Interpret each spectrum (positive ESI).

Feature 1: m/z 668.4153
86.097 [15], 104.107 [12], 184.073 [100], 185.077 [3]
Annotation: Small ions: 104.107 C5H14NO+, 86.097 C5H12N+. Retention time: 373 s.

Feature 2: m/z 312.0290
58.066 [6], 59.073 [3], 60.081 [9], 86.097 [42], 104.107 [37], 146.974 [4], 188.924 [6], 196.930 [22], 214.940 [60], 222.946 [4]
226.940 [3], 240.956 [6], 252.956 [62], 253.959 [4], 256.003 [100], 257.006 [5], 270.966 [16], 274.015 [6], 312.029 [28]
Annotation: Mass differences fit C3H9N to 252.956. Small ions: 104.107 C5H14NO+, 86.097 C5H12N+, 60.081 C3H10N+, 58.066 C3H8N+. Retention time: 374 s.

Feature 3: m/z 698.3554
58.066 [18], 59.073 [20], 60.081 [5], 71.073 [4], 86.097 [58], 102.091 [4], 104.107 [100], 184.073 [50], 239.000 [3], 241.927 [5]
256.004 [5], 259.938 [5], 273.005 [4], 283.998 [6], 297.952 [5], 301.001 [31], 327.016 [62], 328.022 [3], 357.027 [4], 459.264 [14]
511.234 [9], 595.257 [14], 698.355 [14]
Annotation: Small ions: 104.107 C5H14NO+, 86.097 C5H12N+, 58.066 C3H8N+. Retention time: 375 s.

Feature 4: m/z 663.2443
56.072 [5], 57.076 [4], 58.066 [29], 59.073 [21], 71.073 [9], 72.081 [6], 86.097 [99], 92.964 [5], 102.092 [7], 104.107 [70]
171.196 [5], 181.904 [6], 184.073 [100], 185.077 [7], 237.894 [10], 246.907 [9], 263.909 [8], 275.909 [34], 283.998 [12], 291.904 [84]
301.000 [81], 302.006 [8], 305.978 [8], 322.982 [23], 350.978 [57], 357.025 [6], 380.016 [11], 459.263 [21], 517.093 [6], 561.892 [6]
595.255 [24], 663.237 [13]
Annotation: Small ions: 104.107 C5H14NO+, 102.092 C5H12NO+, 86.097 C5H12N+, 72.081 C4H10N+, 58.066 C3H8N+. Retention time: 375 s.

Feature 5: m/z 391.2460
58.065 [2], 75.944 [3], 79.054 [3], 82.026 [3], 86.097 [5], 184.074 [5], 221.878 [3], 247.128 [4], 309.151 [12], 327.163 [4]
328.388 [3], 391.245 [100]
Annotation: Small ions: 86.097 C5H12N+, 79.054 C6H7+, 58.065 C3H8N+. Retention time: 377 s.

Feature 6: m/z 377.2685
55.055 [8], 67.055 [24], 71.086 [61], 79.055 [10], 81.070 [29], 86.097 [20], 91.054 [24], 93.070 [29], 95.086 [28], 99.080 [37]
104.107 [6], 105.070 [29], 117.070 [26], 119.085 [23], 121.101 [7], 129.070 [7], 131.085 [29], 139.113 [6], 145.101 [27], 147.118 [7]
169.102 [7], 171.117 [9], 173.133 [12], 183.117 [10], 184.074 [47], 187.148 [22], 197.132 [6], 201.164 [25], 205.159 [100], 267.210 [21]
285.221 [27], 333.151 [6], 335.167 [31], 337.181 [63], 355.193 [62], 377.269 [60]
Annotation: Small ions: 173.133 C13H17+, 171.117 C13H15+, 169.102 C13H13+, 147.118 C11H15+, 145.101 C11H13+, 131.085 C10H11+, 129.070 C10H9+, 121.101 C9H13+, 119.085 C9H11+, 117.070 C9H9+, 105.070 C8H9+, 104.107 C5H14NO+, 99.080 C6H11O+, 95.086 C7H11+, 93.070 C7H9+, 91.054 C7H7+, 86.097 C5H12N+, 81.070 C6H9+, 79.055 C6H7+, 71.086 C5H11+, 67.055 C5H7+, 55.055 C4H7+. Retention time: 378 s.

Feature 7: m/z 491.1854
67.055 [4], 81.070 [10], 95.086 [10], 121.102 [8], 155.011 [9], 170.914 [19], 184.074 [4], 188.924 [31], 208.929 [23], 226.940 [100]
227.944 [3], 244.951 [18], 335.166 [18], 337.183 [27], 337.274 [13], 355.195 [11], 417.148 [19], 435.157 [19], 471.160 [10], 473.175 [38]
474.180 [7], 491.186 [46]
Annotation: Mass differences fit H2O to 473.175. Small ions: 121.102 C9H13+, 95.086 C7H11+, 81.070 C6H9+. Retention time: 381 s.

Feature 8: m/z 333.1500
55.935 [10], 67.055 [4], 70.958 [4], 72.937 [15], 79.054 [18], 81.034 [3], 81.070 [91] = C6H9+, 90.948 [10], 91.054 [9] = C7H7+, 93.070 [11] = C7H9+
95.049 [4], 105.070 [9] = C8H9+, 107.049 [3], 107.085 [4] = C8H11+, 109.065 [100] = C7H9O+, 117.070 [4] = C9H9+, 119.085 [8] = C9H11+, 128.963 [4], 131.085 [13] = C10H11+, 133.065 [4] = C9H9O+
135.081 [7], 147.080 [4] = C10H11O+ (C9H11FO3 lost), 149.096 [9] = C10H13O+ (C9H9FO3 lost), 203.052 [4], 213.037 [3], 215.052 [4], 227.051 [3], 275.073 [4], 281.099 [16], 283.113 [32] = C18H16FO2+ (CH6O2 lost)
285.130 [12] = C18H18FO2+ (CH4O2 lost), 329.119 [12], 331.135 [62], 333.151 [93] = precursor
Annotation: Best ion formula, uncertain: C19H22FO4+. Retention time: 381 s.
Candidates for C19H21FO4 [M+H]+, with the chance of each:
- 1-Dehydro-9-fluoro-11-oxotestololactone, CC12CC(=O)C3(F)C(CCC4=CC(=O)C=CC43C)C1CCC(=O)O2 (40%)
- not listed (60%)

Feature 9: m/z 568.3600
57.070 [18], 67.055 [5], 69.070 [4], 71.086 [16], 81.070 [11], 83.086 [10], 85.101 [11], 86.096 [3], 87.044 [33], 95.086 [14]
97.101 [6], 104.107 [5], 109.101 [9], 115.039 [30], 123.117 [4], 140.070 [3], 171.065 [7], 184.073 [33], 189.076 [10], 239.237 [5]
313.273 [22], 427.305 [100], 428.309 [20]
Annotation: Formula candidates: C27H55NO9P+, score 0.52. Top candidate: [M+H]+ of C27H54NO9P. Under C27H55NO9P+: fragment formulas: 427.305 C24H43O6+, 313.273 C19H37O3+, 239.237 C16H31O+, 189.076 C8H13O5+, 184.073 C5H15NO4P+, 171.065 C8H11O4+, 115.039 C5H7O3+, 109.101 C8H13+, 104.107 C5H14NO+, 97.101 C7H13+, 95.086 C7H11+, 87.044 C4H7O2+, 85.101 C6H13+, 83.086 C6H11+, 81.070 C6H9+, 71.086 C5H11+, 69.070 C5H9+, 67.055 C5H7+, 57.070 C4H9+. Retention time: 382 s.

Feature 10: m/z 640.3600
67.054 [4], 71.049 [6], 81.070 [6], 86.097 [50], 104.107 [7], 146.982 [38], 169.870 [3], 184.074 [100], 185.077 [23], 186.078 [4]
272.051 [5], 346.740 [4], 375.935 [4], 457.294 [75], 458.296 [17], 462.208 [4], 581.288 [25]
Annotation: Mass differences fit C3H9N to 581.288. Small ions: 104.107 C5H14NO+, 86.097 C5H12N+, 81.070 C6H9+, 71.049 C4H7O+. Retention time: 382 s.

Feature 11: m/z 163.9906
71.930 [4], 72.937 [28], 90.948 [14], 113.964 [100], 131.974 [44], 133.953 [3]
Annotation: Reads as inorganic or metal-containing ion. Retention time: 385 s.

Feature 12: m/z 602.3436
81.070 [5] = C6H9+, 85.028 [7] = C4H5O2+, 86.096 [64] = C5H12N+, 95.086 [4] = C7H11+, 146.982 [57] = C2H5NaO4P+, 397.298 [6], 419.277 [100] = C23H40NaO5+ (C5H14NO4P lost), 420.281 [5], 441.238 [12] = C21H39NaO6P+ (C7H15NO3 lost), 543.271 [45] = C25H45NaO9P+ (C3H9N lost)
602.342 [11] = precursor
Annotation: A weak lead: PC 20:1;O, C28H54NO9P, [M+Na]+. Retention time: 385 s.

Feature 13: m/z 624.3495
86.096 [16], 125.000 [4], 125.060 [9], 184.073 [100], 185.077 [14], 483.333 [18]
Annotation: Small ions: 125.060 C7H9O2+, 86.096 C5H12N+. Formula candidates: C31H50N3O10+, score 0.14. Retention time: 386 s.

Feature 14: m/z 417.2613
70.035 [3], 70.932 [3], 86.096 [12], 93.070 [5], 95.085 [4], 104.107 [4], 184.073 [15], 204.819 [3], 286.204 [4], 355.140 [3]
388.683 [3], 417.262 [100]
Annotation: Small ions: 104.107 C5H14NO+, 95.085 C7H11+, 93.070 C7H9+, 86.096 C5H12N+. Retention time: 389 s.

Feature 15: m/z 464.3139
67.056 [5], 69.071 [5], 70.067 [4], 81.071 [7], 83.087 [3], 84.082 [10], 86.098 [4], 95.087 [10], 97.103 [3], 98.986 [4]
109.103 [4], 142.028 [3], 155.010 [8] = C3H8O5P+, 173.021 [4], 292.299 [100] = C20H38N+ (C3H9O6P lost), 293.303 [13], 310.310 [65] = C20H40NO+ (C3H7O5P lost), 311.313 [10], 390.276 [7] = C20H41NO4P+ (C3H6O2 lost), 446.303 [29] = C23H45NO5P+ (H2O lost)
447.303 [4], 464.309 [28] = precursor
Annotation: Likely the lipid LPE O-18:2 (C23H46NO6P, [M+H]+). This scan alone may not settle the call. Retention time: 390 s.

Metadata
Species: Mus musculus
MS platform: Q Exactive
Sex: female
Extract: methanol-water (1:1)
Method: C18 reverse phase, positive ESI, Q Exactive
Material: kidney
Title: ABX 3D Mouse Plates 17-21
